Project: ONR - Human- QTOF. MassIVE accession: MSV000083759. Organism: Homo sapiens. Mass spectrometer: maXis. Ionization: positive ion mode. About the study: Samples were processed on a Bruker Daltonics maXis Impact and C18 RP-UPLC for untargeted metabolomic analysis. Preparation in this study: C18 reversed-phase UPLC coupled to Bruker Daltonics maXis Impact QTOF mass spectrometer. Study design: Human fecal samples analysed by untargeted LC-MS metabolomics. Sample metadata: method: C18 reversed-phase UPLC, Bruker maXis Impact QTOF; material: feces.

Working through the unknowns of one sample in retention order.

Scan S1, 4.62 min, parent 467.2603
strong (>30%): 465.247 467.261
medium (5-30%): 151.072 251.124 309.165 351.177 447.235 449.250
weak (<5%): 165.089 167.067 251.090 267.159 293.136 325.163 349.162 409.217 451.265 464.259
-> Ion formula probably C23H40NaO8+. The call may need more than this one scan.

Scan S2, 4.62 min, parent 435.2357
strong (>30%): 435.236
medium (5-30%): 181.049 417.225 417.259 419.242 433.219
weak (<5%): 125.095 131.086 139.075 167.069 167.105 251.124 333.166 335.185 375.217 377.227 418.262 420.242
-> Ion formula probably C22H36NaO7+. A better scan would help confirm this.

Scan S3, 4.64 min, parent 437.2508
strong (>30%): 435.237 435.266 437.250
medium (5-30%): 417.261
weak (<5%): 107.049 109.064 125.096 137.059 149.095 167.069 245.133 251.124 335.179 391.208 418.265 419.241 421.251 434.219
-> Ion formula probably C22H38NaO7+. A better scan would help confirm this.

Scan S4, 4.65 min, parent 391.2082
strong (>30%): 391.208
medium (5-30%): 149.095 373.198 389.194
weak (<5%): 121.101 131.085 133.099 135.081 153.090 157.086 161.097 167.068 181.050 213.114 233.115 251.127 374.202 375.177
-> Ion formula C20H32NaO6+; adduct and structure open.
Peak formulas, by exact mass: m/z 391.208 precursor | m/z 375.177 C19H28NaO6+ (CH4 lost) | m/z 373.198 C20H30NaO5+ (H2O lost) | m/z 251.127 C14H19O4+ | m/z 233.115 C12H18NaO3+ | m/z 167.068 C7H12NaO3+ | m/z 157.086 C8H13O3+ | m/z 153.090 C9H13O2+ | m/z 149.095 C10H13O+ | m/z 131.085 C10H11+ | m/z 121.101 C9H13+

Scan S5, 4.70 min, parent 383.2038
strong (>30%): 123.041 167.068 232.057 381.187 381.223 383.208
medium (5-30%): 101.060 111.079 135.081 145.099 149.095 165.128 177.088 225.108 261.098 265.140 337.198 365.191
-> Ion formula probably C18H32NaO7+. A better scan would help confirm this.

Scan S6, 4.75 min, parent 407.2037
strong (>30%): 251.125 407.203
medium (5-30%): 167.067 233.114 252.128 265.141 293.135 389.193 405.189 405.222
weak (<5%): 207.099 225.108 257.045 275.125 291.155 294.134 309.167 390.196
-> Ion formula probably C20H32NaO7+.
Peak formulas, by exact mass: m/z 407.203 precursor | m/z 389.193 C20H30NaO6+ (H2O lost) | m/z 293.135 C14H22NaO5+ | m/z 265.141 C13H22NaO4+ | m/z 251.125 C12H20NaO4+ | m/z 233.114 C12H18NaO3+ | m/z 167.067 C7H12NaO3+

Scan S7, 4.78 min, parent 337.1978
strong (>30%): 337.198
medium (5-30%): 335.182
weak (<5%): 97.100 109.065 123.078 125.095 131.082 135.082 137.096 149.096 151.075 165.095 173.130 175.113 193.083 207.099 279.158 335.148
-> Ion formula probably C17H30NaO5+.

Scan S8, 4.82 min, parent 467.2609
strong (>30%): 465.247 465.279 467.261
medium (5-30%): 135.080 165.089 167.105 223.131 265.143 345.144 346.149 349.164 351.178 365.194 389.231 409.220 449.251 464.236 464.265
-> Mass differences fit H2O to 449.251. Fragments with one fitting formula: 135.080 C9H11O+.

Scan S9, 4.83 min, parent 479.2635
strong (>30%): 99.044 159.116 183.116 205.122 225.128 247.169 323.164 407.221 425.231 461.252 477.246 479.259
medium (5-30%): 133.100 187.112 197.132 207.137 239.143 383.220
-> Mass differences fit H2O to 461.252, 3 H2O to 425.231. Fragments with one fitting formula: 159.116 C12H15+, 133.100 C10H13+, 99.044 C5H7O2+. Tentative formulas, best first: C27H35N4O4+, score 0.28.

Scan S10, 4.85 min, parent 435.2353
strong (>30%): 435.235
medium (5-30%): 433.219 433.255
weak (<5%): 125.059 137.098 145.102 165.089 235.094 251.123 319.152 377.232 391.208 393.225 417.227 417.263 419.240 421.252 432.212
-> Ion formula probably C22H36NaO7+. A better scan would help confirm this.

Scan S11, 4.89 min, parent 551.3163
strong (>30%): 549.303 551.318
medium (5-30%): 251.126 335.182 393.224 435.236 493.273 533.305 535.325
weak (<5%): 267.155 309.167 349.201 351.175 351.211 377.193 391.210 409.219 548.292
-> Mass differences fit H2O to 533.305.

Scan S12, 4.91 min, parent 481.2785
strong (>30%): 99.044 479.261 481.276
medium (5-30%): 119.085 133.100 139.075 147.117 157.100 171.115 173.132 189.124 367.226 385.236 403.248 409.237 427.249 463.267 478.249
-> Likely formula C26H40O8 ([M+H]+, ion C26H41O8+).
Peak formulas, by exact mass: m/z 481.276 precursor | m/z 463.267 C26H39O7+ (H2O lost) | m/z 409.237 C26H33O4+ (H8O4 lost) | m/z 403.248 C24H35O5+ (C2H6O3 lost) | m/z 385.236 C24H33O4+ (C2H8O4 lost) | m/z 367.226 C24H31O3+ | m/z 173.132 C13H17+ | m/z 157.100 C12H13+ | m/z 147.117 C11H15+ | m/z 139.075 C8H11O2+ | m/z 133.100 C10H13+ | m/z 119.085 C9H11+ | m/z 99.044 C5H7O2+

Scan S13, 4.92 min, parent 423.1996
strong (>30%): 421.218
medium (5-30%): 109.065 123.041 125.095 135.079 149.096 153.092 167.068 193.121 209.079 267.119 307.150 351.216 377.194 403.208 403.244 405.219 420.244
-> Fragments with one fitting formula: 149.096 C10H13O+, 109.065 C7H9O+.

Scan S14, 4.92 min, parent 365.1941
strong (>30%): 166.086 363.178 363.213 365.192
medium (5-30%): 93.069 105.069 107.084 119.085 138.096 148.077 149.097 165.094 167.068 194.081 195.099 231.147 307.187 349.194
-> Ion formula probably C18H30NaO6+. A better scan would help confirm this.

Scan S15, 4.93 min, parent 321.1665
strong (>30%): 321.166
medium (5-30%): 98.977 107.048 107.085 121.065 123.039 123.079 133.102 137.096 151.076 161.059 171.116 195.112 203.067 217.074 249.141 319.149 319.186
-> Ion formula probably C16H26NaO5+. A better scan would help confirm this.
